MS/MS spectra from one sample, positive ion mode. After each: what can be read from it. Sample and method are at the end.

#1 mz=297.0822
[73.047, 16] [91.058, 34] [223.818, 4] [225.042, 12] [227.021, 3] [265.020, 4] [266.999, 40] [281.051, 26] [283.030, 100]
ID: Probably not a sample metabolite as such: iron adduct ion, FeC10H25O4S+. Elutes at 1.9 min.

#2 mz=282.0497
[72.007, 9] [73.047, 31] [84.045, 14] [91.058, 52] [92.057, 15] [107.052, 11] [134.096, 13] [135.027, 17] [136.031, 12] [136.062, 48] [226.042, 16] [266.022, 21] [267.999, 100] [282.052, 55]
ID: By mass alone: 136.062 C5H6N5+. No formula scored well. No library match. Elutes at 1.9 min.

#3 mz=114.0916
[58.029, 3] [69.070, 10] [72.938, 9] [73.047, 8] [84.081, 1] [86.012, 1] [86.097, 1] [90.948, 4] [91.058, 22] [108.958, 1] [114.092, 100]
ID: Ion C6H12NO+, likely [M+H]+ of C6H11NO; structure open. Elutes at 1.8 min.

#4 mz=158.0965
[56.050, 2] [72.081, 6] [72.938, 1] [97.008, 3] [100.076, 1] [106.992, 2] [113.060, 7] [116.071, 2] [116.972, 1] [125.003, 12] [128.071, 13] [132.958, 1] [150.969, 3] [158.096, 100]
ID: No formula scored well. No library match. Elutes at 1.8 min.

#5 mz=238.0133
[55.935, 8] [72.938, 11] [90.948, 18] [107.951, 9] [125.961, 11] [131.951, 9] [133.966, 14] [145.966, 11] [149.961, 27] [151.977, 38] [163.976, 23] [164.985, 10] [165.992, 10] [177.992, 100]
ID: Likely inorganic or metal-containing ion. Elutes at 1.9 min.

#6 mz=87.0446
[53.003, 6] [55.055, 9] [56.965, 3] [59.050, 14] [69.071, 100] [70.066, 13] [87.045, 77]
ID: Losses from the precursor: CO to 59.050. No formula scored well. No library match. Elutes at 1.8 min.

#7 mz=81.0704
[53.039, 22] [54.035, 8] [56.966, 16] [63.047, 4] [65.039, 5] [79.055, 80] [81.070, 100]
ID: Losses from the precursor: C2H4 to 53.039. By mass alone: 79.055 C6H7+. No formula scored well. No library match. Elutes at 1.8 min.

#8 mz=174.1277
[57.034, 10] [57.070, 3][C4H9+] [118.065, 10][C8H8N+ (loss of C4H8)] [132.081, 22][C9H10N+ (loss of C3H6)] [144.081, 4][C10H10N+ (loss of C2H6)] [145.088, 5][C10H11N+•] [146.081, 3] [155.141, 2] [156.138, 3] [159.104, 8][C11H13N+•] [174.128, 100][C12H16N+ precursor]
ID: [M+H]+ of C12H15N, probably 2,2,4-Trimethyl-1,2-dihydroquinoline, CC1=CC(C)(C)Nc2ccccc21. Elutes at 1.9 min.
Candidates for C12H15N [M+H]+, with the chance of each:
2,2,4-Trimethyl-1,2-dihydroquinoline, CC1=CC(C)(C)Nc2ccccc21 (0.75)
something else (0.25)

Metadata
Organism: Synechococcus elongatus
MS platform: Q Exactive HF
Preparation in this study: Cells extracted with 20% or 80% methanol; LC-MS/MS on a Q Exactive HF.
Run details: extract: 20% methanol; strain: PCC 7942; genotype: cutA deletion
Dataset: Native metabolomics with CutA (E.coli) and cell extracts
Accession: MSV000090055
